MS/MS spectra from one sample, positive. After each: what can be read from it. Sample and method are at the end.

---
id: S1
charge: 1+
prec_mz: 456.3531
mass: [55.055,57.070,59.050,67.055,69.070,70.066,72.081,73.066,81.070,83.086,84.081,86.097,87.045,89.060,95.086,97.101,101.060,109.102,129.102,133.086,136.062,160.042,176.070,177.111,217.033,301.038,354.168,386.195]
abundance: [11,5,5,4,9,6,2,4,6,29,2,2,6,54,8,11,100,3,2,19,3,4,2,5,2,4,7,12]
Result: Ion C22H50NO8+, likely [M+NH4]+ of C22H46O8; structure open. Class: Organooxygen compounds. This scan alone may not settle the call.
Structure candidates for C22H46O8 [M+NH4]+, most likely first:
CCCCCCCCC(O)COCCOCCOCCOCCOCCOCCO, p=0.30
none of these, p=0.70
Peaks:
55.055: C4H7+
57.070: C4H9+
59.050: C3H7O+
67.055: C5H7+
69.070: C5H9+
81.070: C6H9+
83.086: C6H11+
87.045: C4H7O2+
89.060: C4H9O2+
95.086: C7H11+
97.101: C7H13+
101.060: C5H9O2+
133.086: C6H13O3+

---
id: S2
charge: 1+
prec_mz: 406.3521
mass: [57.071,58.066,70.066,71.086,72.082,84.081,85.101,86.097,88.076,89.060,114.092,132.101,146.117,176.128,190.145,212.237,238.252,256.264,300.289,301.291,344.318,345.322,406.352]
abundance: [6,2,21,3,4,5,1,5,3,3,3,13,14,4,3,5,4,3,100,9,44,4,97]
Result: Ion formula C22H48NO5+; adduct and structure open.

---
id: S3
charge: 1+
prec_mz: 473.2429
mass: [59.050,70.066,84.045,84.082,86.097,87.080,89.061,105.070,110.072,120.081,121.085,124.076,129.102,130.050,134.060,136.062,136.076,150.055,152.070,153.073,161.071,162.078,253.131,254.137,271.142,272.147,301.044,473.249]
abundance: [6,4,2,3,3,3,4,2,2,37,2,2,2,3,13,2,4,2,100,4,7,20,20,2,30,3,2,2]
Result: Low-mass fragments fit 162.078 C7H8N5+, 120.081 C8H10N+. Possible markers: 120.081 (phenylalanine immonium).

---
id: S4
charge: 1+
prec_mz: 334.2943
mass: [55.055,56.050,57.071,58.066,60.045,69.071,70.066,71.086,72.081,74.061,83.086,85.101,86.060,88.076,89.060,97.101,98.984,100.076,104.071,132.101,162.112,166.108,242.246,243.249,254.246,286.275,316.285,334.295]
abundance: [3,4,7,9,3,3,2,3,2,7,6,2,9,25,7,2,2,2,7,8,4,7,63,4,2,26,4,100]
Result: Ion C18H40NO4+, likely [M+H]+ of C18H39NO4; structure open.
Structure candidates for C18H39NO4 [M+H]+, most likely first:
CCCCCCCCCCCC[N+]([O-])(CCO)CCOCCO (in silico), p=0.12
3-[2,3-dihydroxypropyl(dodecyl)amino]propane-1,2-diol, CCCCCCCCCCCCN(CC(O)CO)CC(O)CO, p=0.11
none of these, p=0.77
Peaks:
55.055: C4H7+
56.050: C3H6N+
57.071: C4H9+
58.066: C3H8N+
60.045: C2H6NO+
71.086: C5H11+
74.061: C3H8NO+
83.086: C6H11+
86.060: C4H8NO+
88.076: C4H10NO+
104.071: C4H10NO2+
166.108: C6H16NO4+
286.275: C17H36NO2+ (CH4O2 lost)
334.295: C18H40NO4+ (precursor)

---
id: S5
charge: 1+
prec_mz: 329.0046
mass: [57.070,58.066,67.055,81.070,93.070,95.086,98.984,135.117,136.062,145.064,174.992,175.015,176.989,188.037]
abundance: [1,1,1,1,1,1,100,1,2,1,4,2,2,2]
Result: Ion formula probably C9H19Cl3O4P+. The selected precursor is its M+2 isotope peak.

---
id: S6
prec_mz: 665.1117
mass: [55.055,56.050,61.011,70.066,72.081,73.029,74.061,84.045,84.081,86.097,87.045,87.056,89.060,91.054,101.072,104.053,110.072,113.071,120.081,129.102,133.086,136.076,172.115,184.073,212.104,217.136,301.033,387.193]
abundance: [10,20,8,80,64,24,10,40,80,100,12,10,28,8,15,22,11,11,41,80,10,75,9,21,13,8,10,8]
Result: Low-mass fragments fit 133.086 C6H13O3+, 120.081 C8H10N+, 113.071 C5H9N2O+, 110.072 C5H8N3+, 101.072 C4H9N2O+, 91.054 C7H7+, 89.060 C4H9O2+, 87.056 C3H7N2O+, 87.045 C4H7O2+, 86.097 C5H12N+, 84.081 C5H10N+, 84.045 C4H6NO+, 74.061 C3H8NO+, 73.029 C3H5O2+, 72.081 C4H10N+, 70.066 C4H8N+, 56.050 C3H6N+, 55.055 C4H7+. Possible markers: 120.081 (phenylalanine immonium), 89.060 (polyethylene glycol unit), 84.081 (lysine or pipecolate immonium).

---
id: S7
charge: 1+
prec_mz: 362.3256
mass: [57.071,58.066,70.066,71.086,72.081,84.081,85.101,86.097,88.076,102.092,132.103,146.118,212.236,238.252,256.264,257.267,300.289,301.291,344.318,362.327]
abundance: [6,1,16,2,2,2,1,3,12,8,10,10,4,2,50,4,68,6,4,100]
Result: Ion formula C20H44NO4+; adduct and structure open. Class: Organonitrogen compounds.
Peaks:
57.071: C4H9+
70.066: C4H8N+
86.097: C5H12N+
88.076: C4H10NO+
102.092: C5H12NO+
132.103: C6H14NO2+
146.118: C7H16NO2+
256.264: C16H34NO+
344.318: C20H42NO3+ (H2O lost)
362.327: C20H44NO4+ (precursor)

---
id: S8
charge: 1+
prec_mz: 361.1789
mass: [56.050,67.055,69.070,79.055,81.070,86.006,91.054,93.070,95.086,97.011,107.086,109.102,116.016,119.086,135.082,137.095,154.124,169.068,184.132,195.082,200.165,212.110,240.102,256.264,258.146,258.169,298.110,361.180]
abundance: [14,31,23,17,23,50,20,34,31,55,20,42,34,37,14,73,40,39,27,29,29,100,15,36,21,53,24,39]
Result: Low-mass fragments fit 154.124 C9H16NO+, 135.082 C9H11O+, 119.086 C9H11+, 109.102 C8H13+, 107.086 C8H11+, 95.086 C7H11+, 93.070 C7H9+, 91.054 C7H7+, 81.070 C6H9+, 79.055 C6H7+, 69.070 C5H9+, 67.055 C5H7+, 56.050 C3H6N+. Possible markers: 91.054 (benzyl or tropylium).

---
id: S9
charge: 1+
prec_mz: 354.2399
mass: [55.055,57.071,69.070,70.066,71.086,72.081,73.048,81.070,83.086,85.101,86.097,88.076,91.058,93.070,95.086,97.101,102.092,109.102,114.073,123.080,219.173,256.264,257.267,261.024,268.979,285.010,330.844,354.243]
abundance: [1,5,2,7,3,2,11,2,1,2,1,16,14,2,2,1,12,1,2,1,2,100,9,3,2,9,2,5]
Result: Ion formula probably C16H37NO5P+.
Peaks:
57.071: C4H9+
70.066: C4H8N+
88.076: C4H10NO+
102.092: C5H12NO+
256.264: C16H34NO+ (H3PO4 lost)
354.243: C16H37NO5P+ (precursor)

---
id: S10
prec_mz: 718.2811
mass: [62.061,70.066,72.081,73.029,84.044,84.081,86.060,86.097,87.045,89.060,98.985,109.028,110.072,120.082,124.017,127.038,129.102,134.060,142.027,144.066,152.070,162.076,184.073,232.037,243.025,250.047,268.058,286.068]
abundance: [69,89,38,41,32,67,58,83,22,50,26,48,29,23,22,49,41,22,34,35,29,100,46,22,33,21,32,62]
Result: Low-mass fragments fit 144.066 C6H10NO3+, 120.082 C8H10N+, 110.072 C5H8N3+, 89.060 C4H9O2+, 87.045 C4H7O2+, 86.097 C5H12N+, 86.060 C4H8NO+, 84.081 C5H10N+, 84.044 C4H6NO+, 73.029 C3H5O2+, 72.081 C4H10N+, 70.066 C4H8N+, 62.061 C2H8NO+. Possible markers: 120.082 (phenylalanine immonium), 110.072 (histidine immonium), 89.060 (polyethylene glycol unit).

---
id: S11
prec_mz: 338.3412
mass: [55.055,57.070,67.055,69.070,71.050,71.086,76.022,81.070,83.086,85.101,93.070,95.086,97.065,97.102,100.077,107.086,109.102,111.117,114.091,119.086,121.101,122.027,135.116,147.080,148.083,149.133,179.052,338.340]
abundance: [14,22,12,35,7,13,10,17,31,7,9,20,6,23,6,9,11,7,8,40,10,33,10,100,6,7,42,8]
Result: Ion formula C22H44NO+; adduct and structure open.
Peaks:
55.055: C4H7+
57.070: C4H9+
67.055: C5H7+
69.070: C5H9+
71.050: C4H7O+
71.086: C5H11+
81.070: C6H9+
83.086: C6H11+
85.101: C6H13+
93.070: C7H9+
95.086: C7H11+
97.065: C6H9O+
97.102: C7H13+
100.077: C5H10NO+
107.086: C8H11+
109.102: C8H13+
111.117: C8H15+
114.091: C6H12NO+
119.086: C9H11+
135.116: C10H15+
149.133: C11H17+
338.340: C22H44NO+ (precursor)

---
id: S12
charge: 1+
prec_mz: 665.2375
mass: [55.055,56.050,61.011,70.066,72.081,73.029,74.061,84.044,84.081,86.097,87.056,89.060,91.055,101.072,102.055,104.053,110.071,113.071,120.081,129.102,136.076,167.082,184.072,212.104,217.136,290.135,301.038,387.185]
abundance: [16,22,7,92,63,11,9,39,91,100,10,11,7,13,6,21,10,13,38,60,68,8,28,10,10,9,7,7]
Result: Low-mass fragments fit 167.082 C8H11N2O2+, 120.081 C8H10N+, 113.071 C5H9N2O+, 102.055 C4H8NO2+, 101.072 C4H9N2O+, 91.055 C7H7+, 89.060 C4H9O2+, 87.056 C3H7N2O+, 86.097 C5H12N+, 84.081 C5H10N+, 84.044 C4H6NO+, 74.061 C3H8NO+, 73.029 C3H5O2+, 72.081 C4H10N+, 70.066 C4H8N+, 56.050 C3H6N+, 55.055 C4H7+. Possible markers: 120.081 (phenylalanine immonium), 84.081 (lysine or pipecolate immonium), 84.044 (glutamate or glutamine fragment).

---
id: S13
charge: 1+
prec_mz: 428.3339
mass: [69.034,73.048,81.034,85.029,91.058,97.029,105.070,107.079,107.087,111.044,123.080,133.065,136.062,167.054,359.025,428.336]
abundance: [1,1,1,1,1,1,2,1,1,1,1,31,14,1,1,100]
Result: [M+Na]+ of C22H47NO5; a weak lead is CCCCCCCCCCCCN(CCOCCO)CCOCCOCCO or something close to it. Class: Organonitrogen compounds. Another ion of the same compound would help confirm this.
Peaks:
85.029: C4H5O2+
105.070: C8H9+
133.065: C9H9O+
428.336: C22H47NNaO5+ (precursor)

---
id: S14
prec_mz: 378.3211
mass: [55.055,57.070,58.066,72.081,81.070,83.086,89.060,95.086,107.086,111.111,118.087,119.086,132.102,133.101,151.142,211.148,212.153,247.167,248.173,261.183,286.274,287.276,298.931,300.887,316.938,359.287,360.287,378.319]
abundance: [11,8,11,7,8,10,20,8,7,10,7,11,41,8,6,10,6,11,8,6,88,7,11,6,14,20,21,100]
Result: Low-mass fragments fit 132.102 C6H14NO2+, 119.086 C9H11+, 118.087 C5H12NO2+, 107.086 C8H11+, 95.086 C7H11+, 89.060 C4H9O2+, 83.086 C6H11+, 81.070 C6H9+, 72.081 C4H10N+, 57.070 C4H9+, 55.055 C4H7+. Possible markers: 89.060 (polyethylene glycol unit).

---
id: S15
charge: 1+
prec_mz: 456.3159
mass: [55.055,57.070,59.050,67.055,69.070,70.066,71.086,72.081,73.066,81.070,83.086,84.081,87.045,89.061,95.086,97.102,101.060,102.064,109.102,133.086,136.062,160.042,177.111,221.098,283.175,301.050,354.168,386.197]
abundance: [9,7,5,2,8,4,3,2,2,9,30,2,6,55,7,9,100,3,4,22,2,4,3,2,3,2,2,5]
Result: Ion formula probably C21H46NO9+. The call may need more than this one scan.
Peaks:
55.055: C4H7+
57.070: C4H9+
59.050: C3H7O+
69.070: C5H9+
81.070: C6H9+
83.086: C6H11+
87.045: C4H7O2+
89.061: C4H9O2+
95.086: C7H11+
97.102: C7H13+
101.060: C5H9O2+
133.086: C6H13O3+

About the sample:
Organism listed for the study: Rattus norvegicus
Instrument: Thermo Q Exactive HF-X Orbitrap
Preparation in this study: Cells washed with PBS, quenched in methanol, extracted with methanol:water 4:1 by freeze-thaw, reconstituted in methanol:water 7:3. HSS T3 reversed-phase UPLC, Q Exactive HF-X, positive and negative ESI, full scan m/z 75-1000 with data-dependent MS2.
Method: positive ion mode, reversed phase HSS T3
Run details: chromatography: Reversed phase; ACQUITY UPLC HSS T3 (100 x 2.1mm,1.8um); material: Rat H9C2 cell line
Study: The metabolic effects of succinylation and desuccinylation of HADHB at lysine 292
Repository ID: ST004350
